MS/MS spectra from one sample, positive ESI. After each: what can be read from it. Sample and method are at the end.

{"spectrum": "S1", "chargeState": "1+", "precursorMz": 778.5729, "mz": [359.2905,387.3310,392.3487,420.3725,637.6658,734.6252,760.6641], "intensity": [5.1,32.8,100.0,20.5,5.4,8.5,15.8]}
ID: Ion formula C45H81NO7P+; adduct and structure open. This scan alone may not settle the call. Retention 59.7 min.

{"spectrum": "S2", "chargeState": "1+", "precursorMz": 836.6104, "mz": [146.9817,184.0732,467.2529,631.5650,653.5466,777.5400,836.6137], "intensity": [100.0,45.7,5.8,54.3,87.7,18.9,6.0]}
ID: C46H88NNaO8P+; most likely C46H88NO8P as [M+Na]+. No structure assigned. Class: Glycerophospholipids. This scan alone may not settle the call. Retention 59.2 min.
Annotated peaks: 836.6137 C46H88NNaO8P+ precursor; 777.5400 C43H79NaO8P+ (loss of C3H9N); 467.2529 C23H41NaO6P+; 146.9817 C2H5NaO4P+

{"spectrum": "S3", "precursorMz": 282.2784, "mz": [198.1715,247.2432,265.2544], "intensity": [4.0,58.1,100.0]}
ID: Best ion formula, uncertain: C18H36NO+. Retention 59.0 min.

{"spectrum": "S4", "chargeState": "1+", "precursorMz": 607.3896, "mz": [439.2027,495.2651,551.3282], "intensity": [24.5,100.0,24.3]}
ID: C38H56O4P+; most likely C38H55O4P as [M+H]+. No structure assigned. Class: Organic phosphoric acids and derivatives. Retention 58.7 min.
Ranked candidates for C38H55O4P [M+H]+: 16% CC(C)(C)c1ccc(OP(=O)(Oc2ccc(C(C)(C)C)cc2C(C)(C)C)Oc2ccc(C(C)(C)C)cc2C(C)(C)C)cc1 (in silico); 4% (2-tert-butylphenyl) bis(2,4-ditert-butylphenyl) phosphate, CC(C)(C)c1ccc(OP(=O)(Oc2ccccc2C(C)(C)C)Oc2ccc(C(C)(C)C)cc2C(C)(C)C)c(C(C)(C)C)c1; 80% none of these
Annotated peaks: 551.3282 C34H48O4P+ (loss of C4H8); 495.2651 C30H40O4P+ (loss of C8H16); 439.2027 C26H32O4P+ (loss of C12H24)

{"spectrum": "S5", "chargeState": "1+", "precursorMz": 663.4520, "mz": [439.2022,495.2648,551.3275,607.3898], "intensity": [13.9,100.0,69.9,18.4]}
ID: [M+H]+ of C42H63O4P; probably Tris(2,4-di-tert-butylphenyl)phosphate, CC(C)(C)c1ccc(OP(=O)(Oc2ccc(C(C)(C)C)cc2C(C)(C)C)Oc2ccc(C(C)(C)C)cc2C(C)(C)C)c(C(C)(C)C)c1 or a near isomer. Class: Organic phosphoric acids and derivatives. Retention 59.7 min.
Ranked candidates for C42H63O4P [M+H]+: 40% Tris(2,4-di-tert-butylphenyl)phosphate, CC(C)(C)c1ccc(OP(=O)(Oc2ccc(C(C)(C)C)cc2C(C)(C)C)Oc2ccc(C(C)(C)C)cc2C(C)(C)C)c(C(C)(C)C)c1; 4% tris(3,5-ditert-butylphenyl) phosphate, CC(C)(C)c1cc(OP(=O)(Oc2cc(C(C)(C)C)cc(C(C)(C)C)c2)Oc2cc(C(C)(C)C)cc(C(C)(C)C)c2)cc(C(C)(C)C)c1; 56% none of these
Annotated peaks: 607.3898 C38H56O4P+ (loss of C4H8); 551.3275 C34H48O4P+ (loss of C8H16); 495.2648 C30H40O4P+ (loss of C12H24); 439.2022 C26H32O4P+

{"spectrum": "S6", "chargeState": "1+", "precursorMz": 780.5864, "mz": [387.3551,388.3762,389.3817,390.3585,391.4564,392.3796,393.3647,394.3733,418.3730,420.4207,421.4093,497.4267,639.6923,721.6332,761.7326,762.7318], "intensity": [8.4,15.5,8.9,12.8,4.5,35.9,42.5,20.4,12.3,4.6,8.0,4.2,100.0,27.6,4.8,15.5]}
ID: Best ion formula, uncertain: C45H83NO7P+. This scan alone may not settle the call. Some main peaks are unassigned, so the spectrum may be mixed. Retention 59.4 min.

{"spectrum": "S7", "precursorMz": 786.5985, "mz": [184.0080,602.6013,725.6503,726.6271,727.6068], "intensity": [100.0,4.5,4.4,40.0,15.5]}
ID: Best ion formula, uncertain: C44H85NO8P+. Retention 58.8 min.

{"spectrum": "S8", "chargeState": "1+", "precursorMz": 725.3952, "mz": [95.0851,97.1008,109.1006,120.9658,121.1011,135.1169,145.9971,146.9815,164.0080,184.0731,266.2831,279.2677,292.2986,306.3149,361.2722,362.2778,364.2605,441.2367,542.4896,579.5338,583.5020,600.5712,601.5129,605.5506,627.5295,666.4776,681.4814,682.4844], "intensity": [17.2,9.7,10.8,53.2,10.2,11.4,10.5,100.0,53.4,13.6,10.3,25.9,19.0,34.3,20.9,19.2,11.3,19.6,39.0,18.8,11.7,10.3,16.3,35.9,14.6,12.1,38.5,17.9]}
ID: Low-mass fragments fit 135.1169 C10H15+, 121.1011 C9H13+, 109.1006 C8H13+, 97.1008 C7H13+, 95.0851 C7H11+. No formula scored well. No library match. Retention 59.5 min.

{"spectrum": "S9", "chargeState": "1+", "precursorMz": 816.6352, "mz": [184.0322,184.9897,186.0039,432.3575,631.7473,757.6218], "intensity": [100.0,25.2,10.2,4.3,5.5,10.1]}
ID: Best ion formula, uncertain: C46H89NO8P+. What was isolated is the M+2 isotope of that ion. Retention 59.0 min.

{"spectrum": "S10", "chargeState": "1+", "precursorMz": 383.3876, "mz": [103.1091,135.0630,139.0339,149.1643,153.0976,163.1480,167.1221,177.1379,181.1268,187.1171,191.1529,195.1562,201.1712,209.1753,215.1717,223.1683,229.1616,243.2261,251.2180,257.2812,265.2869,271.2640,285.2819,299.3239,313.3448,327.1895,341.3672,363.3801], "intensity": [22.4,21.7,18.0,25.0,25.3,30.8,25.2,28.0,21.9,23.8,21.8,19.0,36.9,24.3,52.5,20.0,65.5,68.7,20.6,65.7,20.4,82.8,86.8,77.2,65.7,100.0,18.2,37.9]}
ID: Best ion formula, uncertain: C25H51O2+. This scan alone may not settle the call. Some main peaks are unassigned, so the spectrum may be mixed. Retention 59.7 min.

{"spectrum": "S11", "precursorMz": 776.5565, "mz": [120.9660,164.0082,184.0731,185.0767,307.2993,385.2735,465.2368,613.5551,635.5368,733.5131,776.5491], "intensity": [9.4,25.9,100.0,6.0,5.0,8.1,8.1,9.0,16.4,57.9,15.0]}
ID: Best ion formula, uncertain: C45H79NO7P+. This scan alone may not settle the call. Retention 59.5 min.
Annotated peaks: 776.5491 C45H79NO7P+ precursor; 733.5131 C43H74O7P+ (loss of C2H5N); 613.5551 C41H73O3+ (loss of C4H6NO4P); 385.2735 C25H37O3+; 307.2993 C21H39O+; 184.0731 C5H15NO4P+

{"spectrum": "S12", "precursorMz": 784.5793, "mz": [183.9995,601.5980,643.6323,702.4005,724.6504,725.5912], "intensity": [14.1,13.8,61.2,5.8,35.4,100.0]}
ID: Best ion formula, uncertain: C42H84NNaO8P+. This ion alone may not settle the call. Retention 59.3 min.

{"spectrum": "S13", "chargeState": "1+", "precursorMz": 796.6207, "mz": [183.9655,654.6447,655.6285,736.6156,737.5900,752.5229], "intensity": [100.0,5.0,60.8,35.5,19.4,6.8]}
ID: Best ion formula, uncertain: C46H87NO7P+. This scan alone may not settle the call. Retention 59.1 min.

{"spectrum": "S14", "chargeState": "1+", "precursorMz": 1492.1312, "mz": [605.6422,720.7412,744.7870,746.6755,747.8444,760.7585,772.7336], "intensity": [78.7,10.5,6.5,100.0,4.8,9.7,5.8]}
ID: Best ion formula, uncertain: C82H161N2O16P2+. This ion alone may not settle the call. Some main peaks are unassigned, so the spectrum may be mixed. Retention 58.9 min.

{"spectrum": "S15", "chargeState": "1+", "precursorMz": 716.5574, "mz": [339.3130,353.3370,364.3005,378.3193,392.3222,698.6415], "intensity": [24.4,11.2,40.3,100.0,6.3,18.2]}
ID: Ion formula C40H79NO7P+; adduct and structure open. This scan alone may not settle the call. Retention 59.1 min.

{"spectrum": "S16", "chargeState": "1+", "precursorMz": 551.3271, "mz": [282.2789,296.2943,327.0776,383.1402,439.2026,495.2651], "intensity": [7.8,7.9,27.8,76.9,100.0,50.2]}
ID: [M+H]+ of C34H47O4P; best candidate, uncertain: bis(2,4-ditert-butylphenyl) phenyl phosphate, CC(C)(C)c1ccc(OP(=O)(Oc2ccccc2)Oc2ccc(C(C)(C)C)cc2C(C)(C)C)c(C(C)(C)C)c1. Class: Organic phosphoric acids and derivatives. Retention 58.8 min.
Ranked candidates for C34H47O4P [M+H]+: 55% bis(2,4-ditert-butylphenyl) phenyl phosphate, CC(C)(C)c1ccc(OP(=O)(Oc2ccccc2)Oc2ccc(C(C)(C)C)cc2C(C)(C)C)c(C(C)(C)C)c1; 45% none of these
Annotated peaks: 495.2651 C30H40O4P+ (loss of C4H8); 439.2026 C26H32O4P+ (loss of C8H16); 383.1402 C22H24O4P+ (loss of C12H24); 327.0776 C18H16O4P+

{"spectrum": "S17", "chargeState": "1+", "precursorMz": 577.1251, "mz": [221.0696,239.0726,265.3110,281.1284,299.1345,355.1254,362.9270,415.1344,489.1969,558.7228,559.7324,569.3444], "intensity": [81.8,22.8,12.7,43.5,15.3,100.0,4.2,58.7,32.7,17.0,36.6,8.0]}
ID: Reads as siloxane background ion. This scan alone may not settle the call. Retention 58.7 min.

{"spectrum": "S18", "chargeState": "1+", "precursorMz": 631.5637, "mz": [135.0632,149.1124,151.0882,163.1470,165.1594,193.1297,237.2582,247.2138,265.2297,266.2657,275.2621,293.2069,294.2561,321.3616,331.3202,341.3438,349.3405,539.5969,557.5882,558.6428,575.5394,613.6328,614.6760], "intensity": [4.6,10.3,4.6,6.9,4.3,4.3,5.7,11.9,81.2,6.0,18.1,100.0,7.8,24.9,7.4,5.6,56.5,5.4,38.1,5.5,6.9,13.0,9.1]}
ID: Best ion formula, uncertain: C41H75O4+. This scan alone may not settle the call. Retention 59.2 min.

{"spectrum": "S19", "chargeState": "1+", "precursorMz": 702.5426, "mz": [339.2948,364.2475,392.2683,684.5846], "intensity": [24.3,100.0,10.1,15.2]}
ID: Ion formula C39H77NO7P+; adduct and structure open. Class: Glycerophospholipids. This scan alone may not settle the call. Retention 58.9 min.
Annotated peaks: 364.2475 C21H34NO4+

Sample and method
Sample origin: Homo sapiens
Instrument: LTQ Orbitrap Velos
Study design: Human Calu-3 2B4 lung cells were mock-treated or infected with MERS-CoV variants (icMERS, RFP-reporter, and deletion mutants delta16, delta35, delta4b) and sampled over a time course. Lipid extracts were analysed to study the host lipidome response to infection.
Run details: time: 3 hours; treatment: MERS-CoV delta35 mutant infection; method: lipidomics, positive mode; material: Calu-3 2B4 cells
Study: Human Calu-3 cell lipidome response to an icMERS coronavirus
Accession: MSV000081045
